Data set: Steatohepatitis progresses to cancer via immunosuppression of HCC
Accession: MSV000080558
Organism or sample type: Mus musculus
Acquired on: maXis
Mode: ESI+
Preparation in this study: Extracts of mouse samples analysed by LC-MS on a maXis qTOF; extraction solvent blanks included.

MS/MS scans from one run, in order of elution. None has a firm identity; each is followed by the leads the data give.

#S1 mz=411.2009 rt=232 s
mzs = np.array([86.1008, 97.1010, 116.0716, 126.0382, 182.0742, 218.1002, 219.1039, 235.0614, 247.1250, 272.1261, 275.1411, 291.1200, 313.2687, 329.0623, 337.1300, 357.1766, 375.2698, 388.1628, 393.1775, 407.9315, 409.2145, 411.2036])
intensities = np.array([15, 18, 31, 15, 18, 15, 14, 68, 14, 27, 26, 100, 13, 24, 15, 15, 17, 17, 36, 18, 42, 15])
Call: Tentative composition C21H31O8+. This scan alone may not settle the call. Some main peaks are unassigned, so the spectrum may be mixed.

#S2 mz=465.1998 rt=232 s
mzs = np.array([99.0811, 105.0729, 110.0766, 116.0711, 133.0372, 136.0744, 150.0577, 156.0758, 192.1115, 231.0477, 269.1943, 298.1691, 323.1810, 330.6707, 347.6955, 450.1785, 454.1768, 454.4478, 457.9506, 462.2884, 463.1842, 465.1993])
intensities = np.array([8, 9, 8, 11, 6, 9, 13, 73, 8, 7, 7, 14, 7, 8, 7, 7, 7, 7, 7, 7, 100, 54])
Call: Tentative composition C24H30N2NaO6+. This ion alone may not settle the call.

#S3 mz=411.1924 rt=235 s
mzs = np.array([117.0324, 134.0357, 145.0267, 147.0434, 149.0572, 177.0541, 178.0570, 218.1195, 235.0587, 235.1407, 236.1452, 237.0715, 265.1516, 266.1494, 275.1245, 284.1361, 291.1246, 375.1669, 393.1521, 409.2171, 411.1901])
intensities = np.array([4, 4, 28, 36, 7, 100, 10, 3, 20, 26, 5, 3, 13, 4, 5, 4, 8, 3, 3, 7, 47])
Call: Tentatively COc1cc(C=CC(=O)NCCCCNC(=O)C=Cc2ccc(O)cc2)ccc1O (C23H26N2O5, [M+H]+). Class: Cinnamic acids and derivatives. Estimated probability 0.69.
Candidates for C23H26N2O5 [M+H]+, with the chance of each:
  69% COc1cc(C=CC(=O)NCCCCNC(=O)C=Cc2ccc(O)cc2)ccc1O
  4% Coumaroyl feruloylputrescine, COc1cc(C=CC(=O)N(CCCCN)C(=O)C=Cc2ccc(O)cc2)ccc1O
  27% not listed
Annotated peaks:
  117.0324: C8H5O+
  145.0267: C9H5O2+
  147.0434: C9H7O2+
  177.0541: C10H9O3+
  235.0587: C12H11O5+
  265.1516: C14H21N2O3+
  275.1245: C16H19O4+
  411.1901: precursor

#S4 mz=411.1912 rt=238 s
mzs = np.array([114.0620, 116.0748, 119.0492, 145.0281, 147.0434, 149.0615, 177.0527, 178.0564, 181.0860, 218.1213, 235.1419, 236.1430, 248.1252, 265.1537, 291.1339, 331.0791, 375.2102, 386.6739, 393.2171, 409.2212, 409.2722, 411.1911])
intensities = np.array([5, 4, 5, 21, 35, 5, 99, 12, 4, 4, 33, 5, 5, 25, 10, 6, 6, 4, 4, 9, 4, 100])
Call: Tentatively COc1cc(C=CC(=O)NCCCCNC(=O)C=Cc2ccc(O)cc2)ccc1O (C23H26N2O5, [M+H]+). Class: Cinnamic acids and derivatives. Estimated probability 0.69.
Candidates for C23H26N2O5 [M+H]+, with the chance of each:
  69% COc1cc(C=CC(=O)NCCCCNC(=O)C=Cc2ccc(O)cc2)ccc1O
  4% Coumaroyl feruloylputrescine, COc1cc(C=CC(=O)N(CCCCN)C(=O)C=Cc2ccc(O)cc2)ccc1O
  27% not listed
Annotated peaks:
  119.0492: C8H7O+
  145.0281: C9H5O2+
  147.0434: C9H7O2+
  177.0527: C10H9O3+
  181.0860: C10H13O3+
  235.1419: C13H19N2O2+
  248.1252: C14H18NO3+
  265.1537: C14H21N2O3+
  411.1911: precursor

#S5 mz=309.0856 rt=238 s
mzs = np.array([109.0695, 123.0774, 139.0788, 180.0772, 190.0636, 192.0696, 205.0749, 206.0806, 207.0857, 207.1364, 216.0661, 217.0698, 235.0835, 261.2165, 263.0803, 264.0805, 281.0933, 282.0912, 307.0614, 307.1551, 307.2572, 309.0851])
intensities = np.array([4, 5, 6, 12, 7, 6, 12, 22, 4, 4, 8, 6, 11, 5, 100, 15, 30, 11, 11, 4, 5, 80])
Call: Tentative composition C17H13N2O4+. This scan alone may not settle the call. Estimated probability 0.84.
Candidates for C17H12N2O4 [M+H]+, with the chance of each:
  34% Flazin, O=C(O)c1cc2c([nH]c3ccccc32)c(-c2ccc(CO)o2)n1
  66% not listed
Annotated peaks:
  190.0636: C14H8N+
  205.0749: C14H9N2+
  216.0661: C12H10NO3+ (loss of C5H3NO)
  235.0835: C15H11N2O+ (loss of C2H2O3)
  263.0803: C16H11N2O2+ (loss of CH2O2)
  309.0851: precursor

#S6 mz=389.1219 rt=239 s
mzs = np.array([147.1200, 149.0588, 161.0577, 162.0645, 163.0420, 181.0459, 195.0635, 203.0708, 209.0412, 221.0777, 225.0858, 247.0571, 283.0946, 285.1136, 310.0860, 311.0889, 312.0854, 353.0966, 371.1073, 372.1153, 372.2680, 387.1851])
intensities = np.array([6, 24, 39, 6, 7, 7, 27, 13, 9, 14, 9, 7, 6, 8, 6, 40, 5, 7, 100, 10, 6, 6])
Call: Likely formula C20H20O8 ([M+H]+, ion C20H21O8+). Estimated probability 0.85.
Annotated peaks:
  149.0588: C9H9O2+
  161.0577: C10H9O2+
  195.0635: C10H11O4+
  203.0708: C12H11O3+
  221.0777: C12H13O4+
  247.0571: C13H11O5+
  283.0946: C17H15O4+
  311.0889: C18H15O5+ (loss of C2H6O3)
  371.1073: C20H19O7+ (loss of H2O)

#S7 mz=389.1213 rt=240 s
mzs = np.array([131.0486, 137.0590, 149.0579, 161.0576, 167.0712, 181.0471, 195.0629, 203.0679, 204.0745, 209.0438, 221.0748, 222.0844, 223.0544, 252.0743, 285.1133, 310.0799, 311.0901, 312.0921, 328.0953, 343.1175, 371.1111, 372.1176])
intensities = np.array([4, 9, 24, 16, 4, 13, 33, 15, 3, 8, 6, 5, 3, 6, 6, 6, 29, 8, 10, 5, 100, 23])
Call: Likely formula C20H20O8 ([M+H]+, ion C20H21O8+). This scan alone may not settle the call. Estimated probability 0.84.
Annotated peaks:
  131.0486: C9H7O+
  137.0590: C8H9O2+
  149.0579: C9H9O2+
  161.0576: C10H9O2+
  181.0471: C9H9O4+
  195.0629: C10H11O4+
  203.0679: C12H11O3+
  209.0438: C10H9O5+
  311.0901: C18H15O5+ (loss of C2H6O3)
  343.1175: C19H19O6+ (loss of CH2O2)
  371.1111: C20H19O7+ (loss of H2O)

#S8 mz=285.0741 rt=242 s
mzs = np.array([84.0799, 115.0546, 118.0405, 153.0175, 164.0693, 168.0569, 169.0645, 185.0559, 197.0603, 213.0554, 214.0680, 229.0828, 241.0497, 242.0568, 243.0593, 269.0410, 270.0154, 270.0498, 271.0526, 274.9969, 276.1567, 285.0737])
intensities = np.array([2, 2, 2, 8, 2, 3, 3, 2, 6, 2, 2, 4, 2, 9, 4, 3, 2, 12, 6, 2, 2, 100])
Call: Low-mass fragments fit 115.0546 C9H7+, 84.0799 C5H10N+.
